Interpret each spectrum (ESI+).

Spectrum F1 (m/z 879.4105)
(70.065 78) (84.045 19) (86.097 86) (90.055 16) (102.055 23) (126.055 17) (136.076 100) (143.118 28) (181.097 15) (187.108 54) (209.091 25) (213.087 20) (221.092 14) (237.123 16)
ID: Fragments with one fitting formula: 136.076 C8H10NO+, 102.055 C4H8NO2+, 90.055 C3H8NO2+, 86.097 C5H12N+, 84.045 C4H6NO+, 70.065 C4H8N+. Commonly read as 136.076 (tyrosine immonium), 86.097 (leucine or isoleucine immonium), 84.045 (glutamate or glutamine fragment), though other structures fit. Eluted at 132 s.

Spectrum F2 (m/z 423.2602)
(70.066 42)[C4H8N+] (72.081 30)[C4H10N+] (84.045 11)[C4H6NO+] (84.081 17)[C5H10N+] (86.097 70)[C5H12N+] (110.071 16)[C5H8N3+] (116.071 10)[C5H10NO2+] (120.081 37)[C8H10N+] (136.076 11)[C8H10NO+] (225.121 26)[C9H18N2NaO3+] (310.173 12)[C13H25N3NaO4+] (324.189 65)[C14H27N3NaO4+] (325.192 12) (423.258 100)[C19H36N4NaO5+ (precursor)]
ID: Tentative composition C19H36N4NaO5+. Eluted at 133 s.

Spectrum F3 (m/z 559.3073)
(72.081 9)[C4H10N+] (86.097 95)[C5H12N+] (141.102 9)[C7H13N2O+] (155.118 14)[C8H15N2O+] (183.113 15)[C9H15N2O2+] (200.139 100)[C9H18N3O2+] (201.087 14)[C8H13N2O4+] (201.143 9) (215.139 19)[C10H19N2O3+] (228.134 54)[C10H18N3O3+] (229.138 6) (243.134 27) (332.181 13)[C14H26N3O6+] (341.219 22)
ID: C24H43N6O9+; most likely C24H42N6O9 as [M+H]+. No structure assigned. Eluted at 134 s.

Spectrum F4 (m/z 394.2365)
(72.081 29)[C4H10N+] (86.097 52)[C5H12N+] (114.091 14)[C6H12NO+] (120.081 23)[C8H10N+] (128.107 8)[C7H14NO+] (136.076 100)[C8H10NO+] (137.079 9) (231.171 9)[C11H23N2O3+] (235.144 8)[C13H19N2O2+] (249.160 47)[C14H21N2O2+] (250.163 7) (273.181 9)[C13H25N2O4+] (277.155 12)[C15H21N2O3+] (282.142 7)
ID: C20H32N3O5+; most likely C20H31N3O5 as [M+H]+. No structure assigned. Eluted at 134 s.

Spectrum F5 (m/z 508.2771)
(70.065 10)[C4H8N+] (72.081 7)[C4H10N+] (74.060 6)[C3H8NO+] (86.097 28)[C5H12N+] (120.081 100)[C8H10N+] (121.084 8) (136.076 7)[C8H10NO+] (165.102 29)[C9H13N2O+] (215.139 7)[C10H19N2O3+] (233.149 7)[C10H21N2O4+] (259.107 9)[C14H15N2O3+] (265.104 42)[C9H17N2O7+] (266.108 8) (276.134 22)[C14H18N3O3+]
ID: Tentative composition C24H38N5O7+. Eluted at 135 s.

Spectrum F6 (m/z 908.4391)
(70.065 100)[C4H8N+] (72.081 32)[C4H10N+] (101.071 27)[C4H9N2O+] (136.076 42)[C8H10NO+] (181.061 30)[C8H9N2O3+] (183.113 18)[C9H15N2O2+] (228.134 64)[C10H18N3O3+] (229.118 48) (233.129 74)[C13H17N2O2+] (246.145 31) (261.123 35)[C14H17N2O3+] (286.104 18) (389.183 39) (506.262 64)
ID: Tentative composition C40H62N9O15+. Eluted at 136 s.

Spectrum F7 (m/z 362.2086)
(70.065 55)[C4H8N+] (72.081 42)[C4H10N+] (84.081 21)[C5H10N+] (86.097 81)[C5H12N+] (104.053 44)[C4H10NS+] (116.071 18)[C5H10NO2+] (120.081 85)[C8H10N+] (129.102 16)[C6H13N2O+] (158.100 52)[C8H16NS+] (203.121 100)[C9H19N2OS+] (215.139 32)[C10H19N2O3+] (217.136 20)[C10H21N2OS+] (231.116 30)[C10H19N2O2S+] (231.170 12)[C11H23N2O3+]
ID: C16H32N3O4S+; most likely C16H31N3O4S as [M+H]+. No structure assigned. This scan alone may not settle the call. Eluted at 136 s.
Possible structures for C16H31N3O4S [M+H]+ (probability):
  Met-Ile-Val, CCC(C)C(NC(=O)C(N)CCSC)C(=O)NC(C(=O)O)C(C)C 8%
  Met-Leu-Val, CSCCC(N)C(=O)NC(CC(C)C)C(=O)NC(C(=O)O)C(C)C 7%
  other 85%

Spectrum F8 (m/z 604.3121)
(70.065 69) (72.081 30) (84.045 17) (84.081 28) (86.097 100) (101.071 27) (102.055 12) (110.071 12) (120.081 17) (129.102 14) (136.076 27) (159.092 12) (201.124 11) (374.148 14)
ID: Fragments with one fitting formula: 159.092 C10H11N2+, 136.076 C8H10NO+, 129.102 C6H13N2O+, 120.081 C8H10N+, 102.055 C4H8NO2+, 101.071 C4H9N2O+, 86.097 C5H12N+, 84.081 C5H10N+, 84.045 C4H6NO+, 72.081 C4H10N+, 70.065 C4H8N+. Commonly read as 136.076 (tyrosine immonium), 120.081 (phenylalanine immonium), 86.097 (leucine or isoleucine immonium), though other structures fit. Eluted at 142 s.

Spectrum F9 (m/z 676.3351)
(70.065 48)[C4H8N+] (72.081 36)[C4H10N+] (86.097 100)[C5H12N+] (102.055 18)[C4H8NO2+] (104.053 84)[C4H10NS+] (120.081 25)[C8H10N+] (136.076 19)[C8H10NO+] (201.069 19) (215.139 19)[C10H19N2O3+] (229.064 21) (244.093 27) (246.091 57) (357.177 18) (375.133 46)
ID: C28H50N7O10S+; most likely C28H49N7O10S as [M+H]+. No structure assigned. Eluted at 143 s.

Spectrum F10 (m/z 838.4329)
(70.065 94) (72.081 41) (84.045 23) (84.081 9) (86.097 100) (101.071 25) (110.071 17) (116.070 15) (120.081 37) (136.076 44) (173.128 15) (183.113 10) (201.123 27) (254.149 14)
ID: Fragments with one fitting formula: 136.076 C8H10NO+, 120.081 C8H10N+, 116.070 C5H10NO2+, 101.071 C4H9N2O+, 86.097 C5H12N+, 84.081 C5H10N+, 84.045 C4H6NO+, 72.081 C4H10N+, 70.065 C4H8N+. Commonly read as 136.076 (tyrosine immonium), 120.081 (phenylalanine immonium), 86.097 (leucine or isoleucine immonium), though other structures fit. Eluted at 144 s.

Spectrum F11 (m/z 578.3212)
(70.066 100)[C4H8N+] (72.081 54)[C4H10N+] (84.045 12)[C4H6NO+] (84.081 16)[C5H10N+] (86.097 91)[C5H12N+] (110.071 22)[C5H8N3+] (116.071 10)[C5H10NO2+] (120.081 38)[C8H10N+] (129.102 13)[C6H13N2O+] (136.076 64)[C8H10NO+] (185.165 12)[C10H21N2O+] (201.123 11)[C9H17N2O3+] (229.155 84)[C11H21N2O3+] (230.157 10)
ID: Tentative composition C28H44N5O8+. Eluted at 146 s.

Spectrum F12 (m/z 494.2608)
(70.065 10)[C4H8N+] (72.081 7)[C4H10N+] (86.097 20)[C5H12N+] (120.081 100)[C8H10N+] (121.084 7) (131.082 8)[C5H11N2O2+] (141.066 11)[C6H9N2O2+] (159.077 11)[C6H11N2O3+] (177.102 40)[C10H13N2O+] (198.087 26)[C8H12N3O3+] (205.097 13)[C11H13N2O2+] (216.098 8)[C8H14N3O4+] (279.170 10)[C15H23N2O3+] (335.171 24)[C16H23N4O4+]
ID: Tentative composition C23H36N5O7+. Eluted at 149 s.

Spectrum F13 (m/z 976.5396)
(70.066 79)[C4H8N+] (86.097 100)[C5H12N+] (120.081 72)[C8H10N+] (129.102 17)[C6H13N2O+] (130.086 19)[C6H12NO2+] (147.113 23)[C6H15N2O2+] (197.128 19)[C10H17N2O2+] (199.107 36)[C9H15N2O3+] (215.140 23)[C10H19N2O3+] (227.103 30) (233.165 94)[C14H21N2O+] (261.160 54)[C15H21N2O2+] (277.118 23)[C14H17N2O4+] (373.209 40)
ID: Tentative composition C46H74N9O14+. Likely class: Polypeptides. Eluted at 149 s.

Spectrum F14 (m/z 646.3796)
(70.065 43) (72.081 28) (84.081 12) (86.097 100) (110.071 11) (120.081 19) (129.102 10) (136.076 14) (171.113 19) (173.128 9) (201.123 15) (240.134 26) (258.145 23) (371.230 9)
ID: Fragments with one fitting formula: 129.102 C6H13N2O+, 120.081 C8H10N+, 86.097 C5H12N+, 84.081 C5H10N+, 72.081 C4H10N+, 70.065 C4H8N+. Commonly read as 120.081 (phenylalanine immonium), 86.097 (leucine or isoleucine immonium), 70.065 (proline immonium), though other structures fit. Eluted at 150 s.

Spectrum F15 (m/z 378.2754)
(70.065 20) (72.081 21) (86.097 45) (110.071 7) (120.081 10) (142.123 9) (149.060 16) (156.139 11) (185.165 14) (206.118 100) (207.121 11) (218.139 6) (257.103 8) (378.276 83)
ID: Candidate ion formulas, none certain: C21H36N3O3+ 0.89. The first would be C21H35N3O3 as [M+H]+. Assuming C21H36N3O3+: fragments: 206.118 C12H16NO2+, 185.165 C10H21N2O+, 156.139 C9H18NO+, 149.060 C9H9O2+, 142.123 C8H16NO+, 120.081 C8H10N+, 110.071 C5H8N3+, 86.097 C5H12N+, 72.081 C4H10N+, 70.065 C4H8N+. Eluted at 151 s.

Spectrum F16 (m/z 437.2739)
(70.065 36)[C4H8N+] (72.081 36)[C4H10N+] (84.081 8)[C5H10N+] (86.097 67)[C5H12N+] (110.071 13)[C5H8N3+] (116.071 24)[C5H10NO2+] (120.081 40)[C8H10N+] (140.068 10)[C5H11NNaO2+] (225.121 31)[C9H18N2NaO3+] (278.183 7)[C13H25N3NaO2+] (324.189 82)[C14H27N3NaO4+] (325.192 16) (348.123 9) (437.273 100)[C20H38N4NaO5+ (precursor)]
ID: C20H38N4NaO5+; most likely C20H38N4O5 as [M+Na]+. No structure assigned. Eluted at 152 s.

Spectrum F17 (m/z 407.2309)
(70.065 7)[C4H8N+] (86.097 37)[C5H12N+] (120.081 100)[C8H10N+] (121.084 7) (128.107 12)[C7H14NO+] (132.102 8)[C6H14NO2+] (136.076 16)[C8H10NO+] (143.118 17)[C7H15N2O+] (189.123 17)[C8H17N2O3+] (191.118 52)[C11H15N2O+] (192.121 7) (219.113 18)[C12H15N2O2+] (249.160 9)[C14H21N2O2+] (276.134 6)[C14H18N3O3+]
ID: C20H31N4O5+; most likely C20H30N4O5 as [M+H]+. No structure assigned. Likely class: Polypeptides. Eluted at 153 s.
Possible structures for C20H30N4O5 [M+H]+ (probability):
  CCC(C)C(NC(=O)CNC(=O)C(Cc1ccccc1)NC(=O)C(C)N)C(=O)O (in silico) 10%
  CC(C)CC(NC(=O)CNC(=O)C(Cc1ccccc1)NC(=O)C(C)N)C(=O)O (in silico) 3%
  other 87%

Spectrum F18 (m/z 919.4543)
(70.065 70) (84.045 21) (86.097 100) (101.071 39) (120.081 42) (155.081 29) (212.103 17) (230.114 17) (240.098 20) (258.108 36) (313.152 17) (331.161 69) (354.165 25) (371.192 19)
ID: Fragments with one fitting formula: 120.081 C8H10N+, 101.071 C4H9N2O+, 86.097 C5H12N+, 84.045 C4H6NO+, 70.065 C4H8N+. Commonly read as 120.081 (phenylalanine immonium), 86.097 (leucine or isoleucine immonium), 84.045 (glutamate or glutamine fragment), though other structures fit. Eluted at 153 s.

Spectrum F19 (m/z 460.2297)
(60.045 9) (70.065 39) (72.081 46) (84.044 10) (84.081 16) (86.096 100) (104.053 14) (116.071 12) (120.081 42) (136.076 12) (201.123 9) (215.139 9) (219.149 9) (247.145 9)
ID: Fragments with one fitting formula: 120.081 C8H10N+, 116.071 C5H10NO2+, 86.096 C5H12N+, 84.081 C5H10N+, 84.044 C4H6NO+, 72.081 C4H10N+, 70.065 C4H8N+, 60.045 C2H6NO+. Commonly read as 120.081 (phenylalanine immonium), 86.096 (leucine or isoleucine immonium), 84.081 (lysine or pipecolate immonium), though other structures fit. Candidate ion formulas, none certain: C20H34N3O9+ 0.12. Eluted at 155 s.

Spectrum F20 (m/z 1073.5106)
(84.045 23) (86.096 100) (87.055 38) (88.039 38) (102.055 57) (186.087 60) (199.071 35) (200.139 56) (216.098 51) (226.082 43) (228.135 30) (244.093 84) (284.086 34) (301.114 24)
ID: Fragments with one fitting formula: 102.055 C4H8NO2+, 88.039 C3H6NO2+, 87.055 C3H7N2O+, 86.096 C5H12N+, 84.045 C4H6NO+. Commonly read as 84.045 (glutamate or glutamine fragment), though other structures fit. Eluted at 155 s.

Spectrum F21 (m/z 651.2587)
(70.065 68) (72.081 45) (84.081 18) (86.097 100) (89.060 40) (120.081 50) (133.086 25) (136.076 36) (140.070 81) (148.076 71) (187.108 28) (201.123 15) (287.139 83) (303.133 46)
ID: Fragments with one fitting formula: 120.081 C8H10N+, 89.060 C4H9O2+, 86.097 C5H12N+, 84.081 C5H10N+, 72.081 C4H10N+, 70.065 C4H8N+. Commonly read as 120.081 (phenylalanine immonium), 89.060 (polyethylene glycol unit), 86.097 (leucine or isoleucine immonium), though other structures fit. Eluted at 156 s.

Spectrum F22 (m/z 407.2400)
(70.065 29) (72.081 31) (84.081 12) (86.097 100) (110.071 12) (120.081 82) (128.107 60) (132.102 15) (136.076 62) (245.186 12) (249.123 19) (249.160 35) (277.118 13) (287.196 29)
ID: Fragments with one fitting formula: 120.081 C8H10N+, 86.097 C5H12N+, 84.081 C5H10N+, 72.081 C4H10N+, 70.065 C4H8N+. Commonly read as 120.081 (phenylalanine immonium), 86.097 (leucine or isoleucine immonium), 70.065 (proline immonium), though other structures fit. Eluted at 158 s.

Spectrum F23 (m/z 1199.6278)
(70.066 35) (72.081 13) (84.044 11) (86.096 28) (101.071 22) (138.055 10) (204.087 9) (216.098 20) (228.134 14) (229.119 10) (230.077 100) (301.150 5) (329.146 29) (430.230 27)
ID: Fragments with one fitting formula: 138.055 C7H8NO2+, 101.071 C4H9N2O+, 86.096 C5H12N+, 84.044 C4H6NO+, 72.081 C4H10N+, 70.066 C4H8N+. Commonly read as 86.096 (leucine or isoleucine immonium), 70.066 (proline immonium), though other structures fit. Eluted at 159 s.

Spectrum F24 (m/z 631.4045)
(70.065 34)[C4H8N+] (72.081 74)[C4H10N+] (84.045 13)[C4H6NO+] (86.097 100)[C5H12N+] (101.071 11)[C4H9N2O+] (104.053 13) (120.081 30)[C8H10N+] (136.076 11)[C8H10NO+] (159.113 10)[C7H15N2O2+] (185.165 33)[C10H21N2O+] (213.160 28)[C11H21N2O2+] (217.137 13) (270.145 14)[C12H20N3O4+] (383.229 11)
ID: Tentatively CC(C)CC(N)C(=O)NC(C(=O)NC(C(=O)NC(C(=O)NC(CO)C(=O)NC(CC(C)C)C(=O)O)C(C)C)C(C)O)C(C)C or a related isomer (C29H54N6O9, [M+H]+). Eluted at 160 s.

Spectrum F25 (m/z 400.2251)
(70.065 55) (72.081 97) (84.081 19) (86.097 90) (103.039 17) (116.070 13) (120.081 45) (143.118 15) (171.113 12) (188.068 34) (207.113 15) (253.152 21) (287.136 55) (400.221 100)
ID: Fragments with one fitting formula: 143.118 C7H15N2O+, 120.081 C8H10N+, 116.070 C5H10NO2+, 103.039 C4H7O3+, 86.097 C5H12N+, 84.081 C5H10N+, 72.081 C4H10N+, 70.065 C4H8N+. Commonly read as 120.081 (phenylalanine immonium), 86.097 (leucine or isoleucine immonium), 84.081 (lysine or pipecolate immonium), though other structures fit. Eluted at 160 s.

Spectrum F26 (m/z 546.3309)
(70.065 51)[C4H8N+] (72.081 12)[C4H10N+] (86.097 36)[C5H12N+] (120.081 25)[C8H10N+] (187.108 100)[C8H15N2O3+] (188.111 7) (219.149 24)[C13H19N2O+] (247.144 22)[C14H19N2O2+] (300.192 5)[C14H26N3O4+]
ID: C28H44N5O6+; most likely C28H43N5O6 as [M+H]+. No structure assigned. Likely class: Polypeptides. Eluted at 162 s.

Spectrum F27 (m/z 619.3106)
(70.065 86)[C4H8N+] (72.081 31)[C4H10N+] (84.045 10)[C4H6NO+] (84.081 11)[C5H10N+] (86.097 89)[C5H12N+] (110.071 17)[C5H8N3+] (120.081 100)[C8H10N+] (136.076 17)[C8H10NO+] (181.097 13)[C9H13N2O2+] (201.123 9)[C9H17N2O3+] (209.092 11)[C10H13N2O3+] (215.139 10)[C10H19N2O3+] (217.099 11) (471.187 10)[C23H27N4O7+]
ID: C29H43N6O9+; most likely C29H42N6O9 as [M+H]+. No structure assigned. Likely class: Polypeptides. Eluted at 164 s.

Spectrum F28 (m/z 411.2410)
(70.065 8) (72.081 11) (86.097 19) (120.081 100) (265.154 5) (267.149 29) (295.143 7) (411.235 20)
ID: Fragments with one fitting formula: 120.081 C8H10N+, 86.097 C5H12N+, 72.081 C4H10N+, 70.065 C4H8N+. Commonly read as 120.081 (phenylalanine immonium), 86.097 (leucine or isoleucine immonium), though other structures fit. Eluted at 165 s.

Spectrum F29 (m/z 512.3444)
(70.065 56)[C4H8N+] (72.081 6)[C4H10N+] (86.096 58)[C5H12N+] (120.081 19)[C8H10N+] (157.133 6)[C8H17N2O+] (185.128 12)[C9H17N2O2+] (215.139 100)[C10H19N2O3+] (216.142 11) (267.149 5)[C17H19N2O+] (295.143 4)
ID: Tentative composition C25H46N5O6+. Eluted at 166 s.

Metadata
Source: Mus musculus
Mass spectrometer: Q Exactive
Study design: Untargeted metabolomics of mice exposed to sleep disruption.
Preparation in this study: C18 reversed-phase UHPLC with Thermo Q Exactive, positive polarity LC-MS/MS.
Strain: C57BL/6N
Method: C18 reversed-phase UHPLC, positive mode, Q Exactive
Treatment: sleep disruption (group not specified)
Data set: ONR MouseStudy
Keywords: Sleep disruption
Accession: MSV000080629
